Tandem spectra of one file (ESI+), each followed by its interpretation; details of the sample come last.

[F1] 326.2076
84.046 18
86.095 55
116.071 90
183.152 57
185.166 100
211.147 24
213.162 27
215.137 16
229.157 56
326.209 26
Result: C16H28N3O4+; most likely C16H27N3O4 as [M+H]+. No structure assigned. (p = 0.76). Observed at 107 s.
Ranked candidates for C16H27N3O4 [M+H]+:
- Pro-Ile-Pro, CCC(C)C(NC(=O)C1CCCN1)C(=O)N1CCCC1C(=O)O, p=0.19
- Pro-Leu-Pro, CC(C)CC(NC(=O)C1CCCN1)C(=O)N1CCCC1C(=O)O, p=0.18
- Leu-Pro-Pro, CC(C)CC(N)C(=O)N1CCCC1C(=O)N1CCCC1C(=O)O, p=0.12
- not listed, p=0.51

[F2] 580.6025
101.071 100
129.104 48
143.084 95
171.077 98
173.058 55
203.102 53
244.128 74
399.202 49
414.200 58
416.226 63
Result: Ion formula probably C38H78NO2+. Some main peaks are unassigned, so the spectrum may be mixed. Observed at 122 s.

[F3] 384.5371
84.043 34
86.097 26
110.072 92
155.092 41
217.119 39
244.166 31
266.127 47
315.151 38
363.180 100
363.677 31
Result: Low-mass fragments fit 86.097 C5H12N+. Often a marker: 86.097 (leucine or isoleucine immonium); isomers are possible. Observed at 132 s.

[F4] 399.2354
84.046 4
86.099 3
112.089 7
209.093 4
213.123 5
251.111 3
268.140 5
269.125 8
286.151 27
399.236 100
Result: C17H31N6O5+; most likely C17H30N6O5 as [M+H]+. No structure assigned. A better scan would help confirm this. (p = 0.72). Observed at 116 s.

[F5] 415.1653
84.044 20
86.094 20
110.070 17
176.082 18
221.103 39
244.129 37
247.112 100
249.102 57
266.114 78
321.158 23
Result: Ion formula probably C17H27N4O6S+. (p = 0.79). Observed at 132 s.
Ranked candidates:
- CSCCC(NC(=O)C1CCCN1C(=O)CNC(=O)C1CCC(=O)N1)C(=O)O as [M+H]+ (in silico), p=0.05
- CSCCC(NC(=O)C1CCCN1C(=O)CNC(=O)C(N)CCC(=O)O)C(=O)O as [M+H-H2O]+ (in silico), p=0.05
- not listed, p=0.90

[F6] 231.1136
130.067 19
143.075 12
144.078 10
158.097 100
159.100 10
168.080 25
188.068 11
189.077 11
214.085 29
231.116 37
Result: [M+H]+ of C13H14N2O2, probably Tetrahydroharman-3-carboxylic acid, CC1NC(C(=O)O)Cc2c1[nH]c1ccccc21. Class: Harmala alkaloids. A better scan would help confirm this. (p = 0.79). Observed at 102 s.
Ranked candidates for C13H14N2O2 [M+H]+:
- Tetrahydroharman-3-carboxylic acid, CC1NC(C(=O)O)Cc2c1[nH]c1ccccc21, p=0.79
- not listed, p=0.21

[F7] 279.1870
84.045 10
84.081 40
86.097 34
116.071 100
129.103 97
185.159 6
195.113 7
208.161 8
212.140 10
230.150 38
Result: Ion formula probably C19H23N2+. A better scan would help confirm this. Some main peaks are unassigned, so the spectrum may be mixed. Observed at 134 s.

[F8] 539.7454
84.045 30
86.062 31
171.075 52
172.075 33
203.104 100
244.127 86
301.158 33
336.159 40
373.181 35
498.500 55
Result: Low-mass fragments fit 84.045 C4H6NO+. Often a marker: 84.045 (glutamate or glutamine fragment); isomers are possible. Observed at 107 s.

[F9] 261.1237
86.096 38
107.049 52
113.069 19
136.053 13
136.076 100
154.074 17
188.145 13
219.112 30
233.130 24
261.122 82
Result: Losses from the precursor: CO to 233.130, C2H2O to 219.112. Likely cyclo(tyrosyl-prolyl), O=C1NC(Cc2ccc(O)cc2)C(=O)N2CCCC12 or a close isomer (C14H16N2O3, [M+H]+). Class: Carboxylic acids and derivatives. (p = 0.71). Observed at 93 s.
Ranked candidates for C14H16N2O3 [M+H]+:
- cyclo(tyrosyl-prolyl), O=C1NC(Cc2ccc(O)cc2)C(=O)N2CCCC12, p=0.35
- not listed, p=0.65

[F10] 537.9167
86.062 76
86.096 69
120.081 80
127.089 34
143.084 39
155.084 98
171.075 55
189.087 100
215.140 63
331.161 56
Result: Low-mass fragments fit 120.081 C8H10N+, 86.096 C5H12N+. Often a marker: 120.081 (phenylalanine immonium), 86.096 (leucine or isoleucine immonium); isomers are possible. Observed at 129 s.

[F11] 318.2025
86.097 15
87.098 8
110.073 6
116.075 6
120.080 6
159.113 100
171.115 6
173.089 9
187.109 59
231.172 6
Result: Ion formula probably C14H28N3O5+. Class: Carboxylic acids and derivatives. (p = 0.57). Observed at 121 s.
Ranked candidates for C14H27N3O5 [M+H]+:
- Ser-Val-Leu, CC(C)CC(NC(=O)C(NC(=O)C(N)CO)C(C)C)C(=O)O, p=0.21
- Ser-Val-Ile, CCC(C)C(NC(=O)C(NC(=O)C(N)CO)C(C)C)C(=O)O, p=0.07
- Leu-Ser-Val, CC(C)CC(N)C(=O)NC(CO)C(=O)NC(C(=O)O)C(C)C, p=0.05
- not listed, p=0.67

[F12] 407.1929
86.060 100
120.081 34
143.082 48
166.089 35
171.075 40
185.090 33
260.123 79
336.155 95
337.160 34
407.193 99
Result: Ion formula probably C19H27N4O6+. (p = 0.51). Observed at 94 s.

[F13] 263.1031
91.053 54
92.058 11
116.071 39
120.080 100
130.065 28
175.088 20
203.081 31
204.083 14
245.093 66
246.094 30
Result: Losses from the precursor: H2O to 245.093. Ion formula C13H15N2O4+; adduct and structure open. Class: Carboxylic acids and derivatives. (p = 1.00). Observed at 108 s.

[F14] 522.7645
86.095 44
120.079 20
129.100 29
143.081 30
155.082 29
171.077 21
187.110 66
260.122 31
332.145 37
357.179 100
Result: Low-mass fragments fit 86.095 C5H12N+. Often a marker: 86.095 (leucine or isoleucine immonium); isomers are possible. Observed at 129 s.

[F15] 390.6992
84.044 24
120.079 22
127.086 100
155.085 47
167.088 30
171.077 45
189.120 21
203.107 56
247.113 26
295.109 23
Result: Low-mass fragments fit 155.085 C12H11+, 84.044 C4H6NO+. Often a marker: 84.044 (glutamate or glutamine fragment); isomers are possible. Observed at 123 s.

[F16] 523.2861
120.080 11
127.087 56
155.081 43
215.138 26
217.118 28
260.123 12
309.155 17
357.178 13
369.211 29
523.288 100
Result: C24H39N6O7+; most likely C24H38N6O7 as [M+H]+. No structure assigned. A better scan would help confirm this. (p = 0.78). Observed at 133 s.
Ranked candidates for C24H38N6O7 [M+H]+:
- CC(C)C(NC(=O)C1CCCN1C(=O)CNC(=O)C1CCCN1C(=O)C1CCCN1C(=O)CN)C(=O)O (in silico), p=0.10
- not listed, p=0.90

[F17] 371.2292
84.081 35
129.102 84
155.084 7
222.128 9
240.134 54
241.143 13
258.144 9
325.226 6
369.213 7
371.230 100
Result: Ion formula probably C17H31N4O5+. (p = 0.61). Observed at 96 s.

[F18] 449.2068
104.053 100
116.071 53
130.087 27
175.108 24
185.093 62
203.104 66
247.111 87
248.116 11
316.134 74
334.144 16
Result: Likely CSCCC(NC(=O)C(NC(=O)C(N)C(C)O)C(C)O)C(=O)N1CCCC1C(=O)O or a close isomer (C18H32N4O7S, [M+H]+). Class: Carboxylic acids and derivatives. (p = 0.78). Observed at 96 s.
Ranked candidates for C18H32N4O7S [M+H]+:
- CSCCC(NC(=O)C(NC(=O)C(N)C(C)O)C(C)O)C(=O)N1CCCC1C(=O)O, p=0.78
- not listed, p=0.22

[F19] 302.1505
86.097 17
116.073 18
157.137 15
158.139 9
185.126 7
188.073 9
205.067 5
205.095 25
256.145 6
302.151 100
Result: Losses from the precursor: CH2O2 to 256.145. Ion formula C16H20N3O3+; adduct and structure open. A better scan would help confirm this. Observed at 109 s.

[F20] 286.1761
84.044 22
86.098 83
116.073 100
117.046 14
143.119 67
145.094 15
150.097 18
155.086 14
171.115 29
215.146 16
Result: Ion formula C13H24N3O4+; adduct and structure open. A better scan would help confirm this. Some main peaks are unassigned, so the spectrum may be mixed. Observed at 115 s.

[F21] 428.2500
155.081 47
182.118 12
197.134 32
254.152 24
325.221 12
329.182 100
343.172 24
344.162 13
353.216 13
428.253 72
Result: Likely CC(C)C(N)C(=O)N1CCCC1C(=O)NCC(=O)NC(C(=O)NCC(=O)O)C(C)C or a close isomer (C19H33N5O6, [M+H]+). (p = 0.71). Observed at 103 s.
Ranked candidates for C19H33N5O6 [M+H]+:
- CC(C)C(N)C(=O)N1CCCC1C(=O)NCC(=O)NC(C(=O)NCC(=O)O)C(C)C, p=0.71
- not listed, p=0.29

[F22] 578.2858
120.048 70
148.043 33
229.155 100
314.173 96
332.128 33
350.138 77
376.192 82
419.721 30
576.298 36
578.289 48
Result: C24H44N5O9S+; most likely C24H43N5O9S as [M+H]+. No structure assigned. (p = 0.83). Observed at 130 s.
Ranked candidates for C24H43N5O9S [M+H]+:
- CC(C)CC(NC(=O)C1CCCN1C(=O)C(CCS(C)=O)NC(=O)C(NC(=O)C(N)C(C)O)C(C)O)C(=O)O (in silico), p=0.07
- CCC(C)C(NC(=O)C1CCCN1C(=O)C(CCS(C)=O)NC(=O)C(NC(=O)C(N)C(C)O)C(C)O)C(=O)O (in silico), p=0.03
- not listed, p=0.90

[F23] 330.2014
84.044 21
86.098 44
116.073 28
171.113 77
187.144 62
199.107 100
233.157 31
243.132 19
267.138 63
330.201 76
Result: Ion formula probably C15H28N3O5+. (p = 0.53). Observed at 99 s.

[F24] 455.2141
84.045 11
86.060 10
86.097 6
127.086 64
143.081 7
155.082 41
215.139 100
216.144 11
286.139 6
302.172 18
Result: Ion formula probably C20H31N4O8+. (p = 0.55). Observed at 130 s.
Ranked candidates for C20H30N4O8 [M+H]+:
- CC(C)C(NC(=O)C1CCCN1C(=O)C(CCC(=O)O)NC(=O)C1CCC(=O)N1)C(=O)O (in silico), p=0.11
- not listed, p=0.89

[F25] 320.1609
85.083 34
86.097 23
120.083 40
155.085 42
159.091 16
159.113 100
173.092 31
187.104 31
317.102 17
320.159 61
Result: Low-mass fragments fit 86.097 C5H12N+. Often a marker: 86.097 (leucine or isoleucine immonium); isomers are possible. Observed at 109 s.

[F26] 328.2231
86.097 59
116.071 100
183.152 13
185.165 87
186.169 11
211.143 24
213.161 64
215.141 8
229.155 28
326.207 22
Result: [M+H]+ of C16H29N3O4; a weak lead is Leu-Val-Pro, CC(C)CC(N)C(=O)NC(C(=O)N1CCCC1C(=O)O)C(C)C or something close to it. Class: Carboxylic acids and derivatives. (p = 0.51). Observed at 108 s.
Ranked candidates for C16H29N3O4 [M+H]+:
- Ile-Val-Pro, CCC(C)C(N)C(=O)NC(C(=O)N1CCCC1C(=O)O)C(C)C, p=0.10
- Val-Ile-Pro, CCC(C)C(NC(=O)C(N)C(C)C)C(=O)N1CCCC1C(=O)O, p=0.08
- Leu-Val-Pro, CC(C)CC(N)C(=O)NC(C(=O)N1CCCC1C(=O)O)C(C)C, p=0.06
- Val-Leu-Pro, CC(C)CC(NC(=O)C(N)C(C)C)C(=O)N1CCCC1C(=O)O, p=0.04
- not listed, p=0.72

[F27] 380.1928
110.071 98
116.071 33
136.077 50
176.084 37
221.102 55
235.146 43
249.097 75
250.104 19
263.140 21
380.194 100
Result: C17H26N5O5+; most likely C17H25N5O5 as [M+H]+. No structure assigned. Class: Polypeptides. (p = 0.72). Observed at 103 s.

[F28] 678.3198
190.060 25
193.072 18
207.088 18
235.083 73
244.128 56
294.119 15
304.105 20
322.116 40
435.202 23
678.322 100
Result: Ion formula probably C29H44N9O10+. (p = 0.84). Observed at 96 s.

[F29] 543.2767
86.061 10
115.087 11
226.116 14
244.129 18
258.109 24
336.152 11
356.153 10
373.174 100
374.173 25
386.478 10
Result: C23H39N6O9+; most likely C23H38N6O9 as [M+H]+. No structure assigned. A better scan would help confirm this. (p = 0.93). Observed at 119 s.
Ranked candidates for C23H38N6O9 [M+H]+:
- CCC(C)C(NC(=O)CN)C(=O)N1CCCC1C(=O)NC(CCC(N)=O)C(=O)NC(CCC(=O)O)C(=O)O (in silico), p=0.11
- CC(C)CC(NC(=O)CN)C(=O)N1CCCC1C(=O)NC(CCC(N)=O)C(=O)NC(CCC(=O)O)C(=O)O (in silico), p=0.09
- not listed, p=0.80

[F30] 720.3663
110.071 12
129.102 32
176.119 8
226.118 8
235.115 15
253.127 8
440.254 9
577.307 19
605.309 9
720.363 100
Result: Not annotated. Observed at 94 s.

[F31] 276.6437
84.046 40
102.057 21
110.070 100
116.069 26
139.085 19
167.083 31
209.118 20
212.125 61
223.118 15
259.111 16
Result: Unknown. Observed at 92 s.

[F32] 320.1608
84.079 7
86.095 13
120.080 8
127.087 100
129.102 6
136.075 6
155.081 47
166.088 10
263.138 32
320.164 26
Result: Likely Gly-Pro-Phe, NCC(=O)N1CCCC1C(=O)NC(Cc1ccccc1)C(=O)O or a close isomer (C16H21N3O4, [M+H]+). Class: Polypeptides. (p = 0.70). Observed at 133 s.
Ranked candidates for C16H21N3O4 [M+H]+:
- Gly-Pro-Phe, NCC(=O)N1CCCC1C(=O)NC(Cc1ccccc1)C(=O)O, p=0.70
- not listed, p=0.30

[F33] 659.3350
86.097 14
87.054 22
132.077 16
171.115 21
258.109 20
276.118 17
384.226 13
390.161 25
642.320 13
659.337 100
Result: C27H47N8O11+; most likely C27H46N8O11 as [M+H]+. No structure assigned. Class: Polypeptides. A better scan would help confirm this. (p = 0.85). Observed at 97 s.

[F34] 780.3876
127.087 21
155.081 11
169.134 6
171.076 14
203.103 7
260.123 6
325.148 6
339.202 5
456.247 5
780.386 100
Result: C34H54N9O12+; most likely C34H53N9O12 as [M+H]+. No structure assigned. (p = 0.86). Observed at 122 s.

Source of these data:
Organism listed for the study: Homo sapiens
Mass spectrometer: maXis
Sample: method: C18 reverse phase, positive ESI, maXis Impact HD; setting: aerobic; medium: brain heart infusion broth; strain: Micrococcus luteus SK58; material: culture supernatant; extract: SPE, 100% methanol elution
Title: HMP cultures full set
